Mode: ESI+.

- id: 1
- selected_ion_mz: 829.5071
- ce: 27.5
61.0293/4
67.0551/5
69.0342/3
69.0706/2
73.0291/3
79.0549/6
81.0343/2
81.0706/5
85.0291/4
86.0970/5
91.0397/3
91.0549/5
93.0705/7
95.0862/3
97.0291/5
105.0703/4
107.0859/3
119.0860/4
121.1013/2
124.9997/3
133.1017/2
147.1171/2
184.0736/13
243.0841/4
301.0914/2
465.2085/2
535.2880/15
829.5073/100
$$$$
Small ions: 147.1171 C11H15+, 133.1017 C10H13+, 121.1013 C9H13+, 119.0860 C9H11+, 107.0859 C8H11+, 105.0703 C8H9+, 97.0291 C5H5O2+, 95.0862 C7H11+, 93.0705 C7H9+, 91.0549 C7H7+, 91.0397 C3H7O3+, 86.0970 C5H12N+, 85.0291 C4H5O2+, 81.0706 C6H9+, 79.0549 C6H7+, 73.0291 C3H5O2+, 69.0706 C5H9+, 69.0342 C4H5O+.

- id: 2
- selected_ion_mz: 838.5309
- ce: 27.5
67.0551/64 = C5H7+
69.0707/39 = C5H9+
79.0549/69 = C6H7+
81.0706/85 = C6H9+
83.0499/20 = C5H7O+
91.0548/85 = C7H7+
93.0705/60 = C7H9+
95.0861/46 = C7H11+
97.0654/28 = C6H9O+
105.0704/100 = C8H9+
107.0496/25 = C7H7O+
107.0860/35 = C8H11+
117.0702/25 = C9H9+
119.0858/53 = C9H11+
121.1016/23 = C9H13+
131.0857/33 = C10H11+
133.1014/53 = C10H13+
145.1012/29 = C11H13+
147.1171/24 = C11H15+
159.1170/18 = C12H15+
179.1433/17 = C12H19O+
275.2007/74 = C18H27O2+
333.2422/17 = C21H33O3+
335.2580/30 = C21H35O3+
349.2378/29 = C21H33O4+
543.3688/31 = C33H51O6+
607.4350/30
623.4299/21
$$$$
Ion formula probably C45H76NO13+.

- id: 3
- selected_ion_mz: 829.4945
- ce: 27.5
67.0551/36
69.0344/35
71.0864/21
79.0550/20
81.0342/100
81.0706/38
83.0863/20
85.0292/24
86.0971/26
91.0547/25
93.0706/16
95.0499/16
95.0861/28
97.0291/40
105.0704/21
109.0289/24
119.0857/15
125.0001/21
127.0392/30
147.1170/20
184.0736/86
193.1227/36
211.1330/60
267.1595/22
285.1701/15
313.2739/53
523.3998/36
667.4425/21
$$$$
Neutral losses: C6H10O5 to 667.4425. Small ions: 147.1170 C11H15+, 127.0392 C6H7O3+, 119.0857 C9H11+, 109.0289 C6H5O2+, 105.0704 C8H9+, 97.0291 C5H5O2+, 95.0861 C7H11+, 95.0499 C6H7O+, 93.0706 C7H9+, 91.0547 C7H7+, 86.0971 C5H12N+, 85.0292 C4H5O2+, 83.0863 C6H11+, 81.0706 C6H9+, 81.0342 C5H5O+.

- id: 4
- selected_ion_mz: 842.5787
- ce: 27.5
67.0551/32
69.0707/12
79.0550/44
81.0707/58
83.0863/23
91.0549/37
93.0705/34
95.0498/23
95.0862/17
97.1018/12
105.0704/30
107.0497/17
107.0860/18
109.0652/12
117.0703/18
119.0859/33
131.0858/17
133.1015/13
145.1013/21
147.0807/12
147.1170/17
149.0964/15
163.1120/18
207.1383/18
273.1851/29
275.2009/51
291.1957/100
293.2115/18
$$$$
Small ions: 163.1120 C11H15O+, 149.0964 C10H13O+, 147.1170 C11H15+, 145.1013 C11H13+, 133.1015 C10H13+, 131.0858 C10H11+, 119.0859 C9H11+, 117.0703 C9H9+, 109.0652 C7H9O+, 107.0860 C8H11+, 107.0497 C7H7O+, 105.0704 C8H9+, 97.1018 C7H13+, 95.0862 C7H11+, 95.0498 C6H7O+, 93.0705 C7H9+, 91.0549 C7H7+, 83.0863 C6H11+.

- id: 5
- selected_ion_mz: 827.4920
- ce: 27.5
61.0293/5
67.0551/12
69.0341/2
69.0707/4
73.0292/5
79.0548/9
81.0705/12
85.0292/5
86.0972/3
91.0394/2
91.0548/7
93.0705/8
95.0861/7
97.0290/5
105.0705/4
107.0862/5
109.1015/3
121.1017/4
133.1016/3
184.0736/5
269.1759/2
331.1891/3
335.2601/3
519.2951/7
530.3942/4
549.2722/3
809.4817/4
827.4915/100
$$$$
Neutral losses: H2O to 809.4817. Small ions: 133.1016 C10H13+, 121.1017 C9H13+, 109.1015 C8H13+, 107.0862 C8H11+, 105.0705 C8H9+, 97.0290 C5H5O2+, 95.0861 C7H11+, 93.0705 C7H9+, 91.0548 C7H7+, 91.0394 C3H7O3+, 85.0292 C4H5O2+, 81.0705 C6H9+, 79.0548 C6H7+, 69.0341 C4H5O+.

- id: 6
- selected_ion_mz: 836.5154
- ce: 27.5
67.0551/69 = C5H7+
69.0708/42 = C5H9+
79.0549/54 = C6H7+
81.0706/77 = C6H9+
91.0548/91 = C7H7+
93.0705/56 = C7H9+
95.0497/17 = C6H7O+
95.0861/39 = C7H11+
97.0653/33 = C6H9O+
105.0703/98 = C8H9+
107.0496/20 = C7H7O+
107.0860/33 = C8H11+
109.1017/39 = C8H13+
117.0701/21 = C9H9+
119.0858/43 = C9H11+
131.0856/29 = C10H11+
133.1013/83 = C10H13+
145.1013/23 = C11H13+
147.1169/23 = C11H15+
151.1119/21 = C10H15O+
184.0735/30 = C9H12O4+•
253.1436/83 = C14H21O4+
273.1846/26 = C18H25O2+
275.2005/96 = C18H27O2+
291.1957/30 = C18H27O3+
349.2372/37 = C21H33O4+
365.2330/38 = C21H33O5+
639.4260/100 = C39H59O7+
$$$$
Likely formula C45H70O13 ([M+NH4]+, ion C45H74NO13+).

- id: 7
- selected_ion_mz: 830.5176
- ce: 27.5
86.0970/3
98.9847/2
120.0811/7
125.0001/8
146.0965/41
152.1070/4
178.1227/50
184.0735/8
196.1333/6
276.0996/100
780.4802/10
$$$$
Small ions: 146.0965 C10H12N+, 120.0811 C8H10N+.

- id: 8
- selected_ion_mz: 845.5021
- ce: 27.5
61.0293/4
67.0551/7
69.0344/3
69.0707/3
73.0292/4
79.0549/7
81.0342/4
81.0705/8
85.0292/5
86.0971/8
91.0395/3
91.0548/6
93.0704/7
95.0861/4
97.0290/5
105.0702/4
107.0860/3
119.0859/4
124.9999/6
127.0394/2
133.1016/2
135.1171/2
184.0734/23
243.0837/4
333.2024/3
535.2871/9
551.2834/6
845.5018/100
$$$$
Small ions: 135.1171 C10H15+, 133.1016 C10H13+, 127.0394 C6H7O3+, 119.0859 C9H11+, 107.0860 C8H11+, 105.0702 C8H9+, 97.0290 C5H5O2+, 95.0861 C7H11+, 93.0704 C7H9+, 91.0548 C7H7+, 91.0395 C3H7O3+, 86.0971 C5H12N+, 85.0292 C4H5O2+, 81.0705 C6H9+, 81.0342 C5H5O+, 79.0549 C6H7+.

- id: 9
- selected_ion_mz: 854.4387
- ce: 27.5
67.0551/28 = C5H7+
79.0550/32 = C6H7+
81.0343/90 = C5H5O+
81.0707/33 = C6H9+
83.0499/19 = C5H7O+
83.0862/30 = C6H11+
85.0292/38 = C4H5O2+
91.0549/42 = C7H7+
93.0706/23 = C7H9+
95.0498/39 = C6H7O+
95.0861/10 = C7H11+
105.0704/25 = C8H9+
111.0809/14 = C7H11O+
119.0859/28 = C9H11+
121.1015/12 = C9H13+
129.0703/13 = C10H9+
131.0858/17 = C10H11+
133.1015/15 = C10H13+
147.1170/19 = C11H15+
157.1014/19 = C12H13+
175.1120/23 = C12H15O+
193.1226/62 = C12H17O2+
211.1331/92 = C12H19O3+
267.1594/49 = C15H23O4+
285.1699/90 = C15H25O5+
459.2744/33 = C27H39O6+
477.2854/38 = C27H41O7+
495.2960/100 = C27H43O8+
$$$$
Ion formula probably C39H68NO19+.

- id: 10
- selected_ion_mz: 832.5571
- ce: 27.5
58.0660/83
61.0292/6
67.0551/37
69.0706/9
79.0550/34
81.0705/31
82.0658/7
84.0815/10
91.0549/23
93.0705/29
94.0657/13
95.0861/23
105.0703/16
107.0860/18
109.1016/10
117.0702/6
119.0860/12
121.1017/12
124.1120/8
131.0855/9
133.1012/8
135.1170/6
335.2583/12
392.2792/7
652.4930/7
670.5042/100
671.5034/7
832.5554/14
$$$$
Neutral losses: C6H10O5 to 670.5042. Small ions: 135.1170 C10H15+, 133.1012 C10H13+, 131.0855 C10H11+, 124.1120 C8H14N+, 121.1017 C9H13+, 119.0860 C9H11+, 117.0702 C9H9+, 109.1016 C8H13+, 107.0860 C8H11+, 105.0703 C8H9+, 95.0861 C7H11+, 94.0657 C6H8N+, 93.0705 C7H9+, 91.0549 C7H7+, 84.0815 C5H10N+, 82.0658 C5H8N+, 81.0705 C6H9+, 79.0550 C6H7+, 69.0706 C5H9+.

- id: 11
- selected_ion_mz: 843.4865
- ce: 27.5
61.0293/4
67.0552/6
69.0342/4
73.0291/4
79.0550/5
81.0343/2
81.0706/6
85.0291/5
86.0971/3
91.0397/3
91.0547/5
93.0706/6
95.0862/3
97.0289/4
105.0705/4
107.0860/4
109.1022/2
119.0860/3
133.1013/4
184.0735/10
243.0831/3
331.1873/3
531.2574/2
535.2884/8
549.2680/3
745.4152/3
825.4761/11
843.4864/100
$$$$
Neutral losses: H2O to 825.4761. Small ions: 133.1013 C10H13+, 119.0860 C9H11+, 107.0860 C8H11+, 105.0705 C8H9+, 97.0289 C5H5O2+, 95.0862 C7H11+, 93.0706 C7H9+, 91.0547 C7H7+, 91.0397 C3H7O3+, 86.0971 C5H12N+, 85.0291 C4H5O2+, 81.0706 C6H9+, 79.0550 C6H7+, 73.0291 C3H5O2+, 69.0342 C4H5O+.

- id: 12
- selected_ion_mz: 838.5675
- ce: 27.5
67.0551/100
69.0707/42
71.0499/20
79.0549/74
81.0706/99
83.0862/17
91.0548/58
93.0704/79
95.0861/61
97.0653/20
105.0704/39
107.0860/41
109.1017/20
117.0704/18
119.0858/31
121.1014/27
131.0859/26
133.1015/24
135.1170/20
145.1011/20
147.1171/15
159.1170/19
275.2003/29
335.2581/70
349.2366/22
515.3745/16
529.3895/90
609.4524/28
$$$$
Small ions: 159.1170 C12H15+, 147.1171 C11H15+, 145.1011 C11H13+, 135.1170 C10H15+, 133.1015 C10H13+, 131.0859 C10H11+, 121.1014 C9H13+, 119.0858 C9H11+, 117.0704 C9H9+, 109.1017 C8H13+, 107.0860 C8H11+, 105.0704 C8H9+, 97.0653 C6H9O+, 95.0861 C7H11+, 93.0704 C7H9+, 91.0548 C7H7+, 83.0862 C6H11+, 81.0706 C6H9+, 79.0549 C6H7+, 71.0499 C4H7O+.

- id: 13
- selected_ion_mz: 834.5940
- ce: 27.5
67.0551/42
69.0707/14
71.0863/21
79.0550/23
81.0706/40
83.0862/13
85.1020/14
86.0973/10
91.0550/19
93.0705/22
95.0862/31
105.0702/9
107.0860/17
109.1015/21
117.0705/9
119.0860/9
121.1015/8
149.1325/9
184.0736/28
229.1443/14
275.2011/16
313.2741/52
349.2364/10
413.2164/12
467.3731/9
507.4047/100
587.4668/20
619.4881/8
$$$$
Small ions: 149.1325 C11H17+, 121.1015 C9H13+, 119.0860 C9H11+, 117.0705 C9H9+, 109.1015 C8H13+, 107.0860 C8H11+, 105.0702 C8H9+, 95.0862 C7H11+, 93.0705 C7H9+, 91.0550 C7H7+, 83.0862 C6H11+, 81.0706 C6H9+, 79.0550 C6H7+.

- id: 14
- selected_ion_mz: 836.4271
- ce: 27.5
61.0292/5 = C2H5O2+
67.0551/25 = C5H7+
69.0707/9 = C5H9+
79.0550/20 = C6H7+
81.0343/7 = C5H5O+
81.0706/30 = C6H9+
83.0499/8 = C5H7O+
83.0863/8 = C6H11+
85.0291/8 = C4H5O2+
91.0548/13 = C7H7+
93.0705/30 = C7H9+
95.0862/10 = C7H11+
97.0652/6 = C6H9O+
105.0702/5 = C8H9+
107.0860/16 = C8H11+
117.0702/6 = C9H9+
119.0856/5 = C9H11+
121.1016/9 = C9H13+
133.1017/5 = C10H13+
135.1170/8 = C10H15+
145.1011/8 = C11H13+
149.1328/9 = C11H17+
163.1119/11 = C11H15O+
195.1380/5 = C12H19O2+
269.1750/43 = C15H25O4+
283.1541/30 = C15H23O5+
477.2851/100 = C27H41O7+
478.2881/5
$$$$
Likely formula C39H62O18 ([M+NH4]+, ion C39H66NO18+).

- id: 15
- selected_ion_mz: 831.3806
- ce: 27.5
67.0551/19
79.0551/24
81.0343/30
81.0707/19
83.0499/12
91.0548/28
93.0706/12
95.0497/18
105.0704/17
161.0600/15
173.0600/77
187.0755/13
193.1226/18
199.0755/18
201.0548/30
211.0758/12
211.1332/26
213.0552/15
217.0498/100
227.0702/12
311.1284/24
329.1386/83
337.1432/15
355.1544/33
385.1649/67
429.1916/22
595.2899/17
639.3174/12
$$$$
Small ions: 105.0704 C8H9+, 95.0497 C6H7O+, 93.0706 C7H9+, 91.0548 C7H7+, 83.0499 C5H7O+.

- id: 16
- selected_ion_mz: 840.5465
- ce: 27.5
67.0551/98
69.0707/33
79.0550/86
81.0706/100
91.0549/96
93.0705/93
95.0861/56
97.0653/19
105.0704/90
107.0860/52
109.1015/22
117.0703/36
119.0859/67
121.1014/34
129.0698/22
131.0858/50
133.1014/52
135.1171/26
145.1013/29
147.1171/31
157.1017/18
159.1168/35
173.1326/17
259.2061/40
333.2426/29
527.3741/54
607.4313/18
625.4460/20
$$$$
Small ions: 173.1326 C13H17+, 159.1168 C12H15+, 157.1017 C12H13+, 147.1171 C11H15+, 145.1013 C11H13+, 135.1171 C10H15+, 133.1014 C10H13+, 131.0858 C10H11+, 129.0698 C10H9+, 121.1014 C9H13+, 119.0859 C9H11+, 117.0703 C9H9+, 109.1015 C8H13+, 107.0860 C8H11+, 105.0704 C8H9+, 97.0653 C6H9O+, 95.0861 C7H11+, 93.0705 C7H9+, 91.0549 C7H7+, 81.0706 C6H9+, 79.0550 C6H7+.

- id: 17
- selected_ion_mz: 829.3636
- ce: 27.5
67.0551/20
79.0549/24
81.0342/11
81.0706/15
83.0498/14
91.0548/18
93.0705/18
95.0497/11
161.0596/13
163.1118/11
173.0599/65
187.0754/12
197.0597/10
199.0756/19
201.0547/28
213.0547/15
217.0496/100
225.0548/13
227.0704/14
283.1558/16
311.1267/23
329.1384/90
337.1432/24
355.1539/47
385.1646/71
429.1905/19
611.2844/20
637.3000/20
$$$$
Small ions: 163.1118 C11H15O+, 95.0497 C6H7O+, 93.0705 C7H9+, 91.0548 C7H7+, 83.0498 C5H7O+, 81.0706 C6H9+, 81.0342 C5H5O+, 79.0549 C6H7+.

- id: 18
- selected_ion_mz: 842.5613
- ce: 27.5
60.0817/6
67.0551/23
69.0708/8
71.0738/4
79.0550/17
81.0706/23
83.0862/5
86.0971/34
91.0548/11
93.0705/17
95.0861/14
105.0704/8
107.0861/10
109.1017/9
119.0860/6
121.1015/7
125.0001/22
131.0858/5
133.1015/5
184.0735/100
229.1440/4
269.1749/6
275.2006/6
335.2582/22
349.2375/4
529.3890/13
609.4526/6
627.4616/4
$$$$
Small ions: 133.1015 C10H13+, 131.0858 C10H11+, 121.1015 C9H13+, 119.0860 C9H11+, 109.1017 C8H13+, 107.0861 C8H11+, 105.0704 C8H9+, 95.0861 C7H11+, 93.0705 C7H9+, 91.0548 C7H7+, 86.0971 C5H12N+, 81.0706 C6H9+, 79.0550 C6H7+.

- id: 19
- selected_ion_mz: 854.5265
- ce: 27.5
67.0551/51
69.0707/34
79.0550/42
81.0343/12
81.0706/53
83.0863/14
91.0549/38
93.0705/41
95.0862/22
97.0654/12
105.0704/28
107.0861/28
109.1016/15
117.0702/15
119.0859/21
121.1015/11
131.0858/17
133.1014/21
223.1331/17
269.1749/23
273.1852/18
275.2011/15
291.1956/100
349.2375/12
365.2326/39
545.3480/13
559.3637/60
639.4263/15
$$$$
Small ions: 133.1014 C10H13+, 131.0858 C10H11+, 121.1015 C9H13+, 119.0859 C9H11+, 117.0702 C9H9+, 109.1016 C8H13+, 107.0861 C8H11+, 105.0704 C8H9+, 97.0654 C6H9O+, 95.0862 C7H11+, 93.0705 C7H9+, 91.0549 C7H7+, 83.0863 C6H11+, 81.0706 C6H9+, 81.0343 C5H5O+, 79.0550 C6H7+.

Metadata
Organism listed for the study: Nyssa sinensis
Mass spectrometer: Q Exactive
Project: Reference metabolome of Nyssa sinensis, several tissues, redundant spectra removed
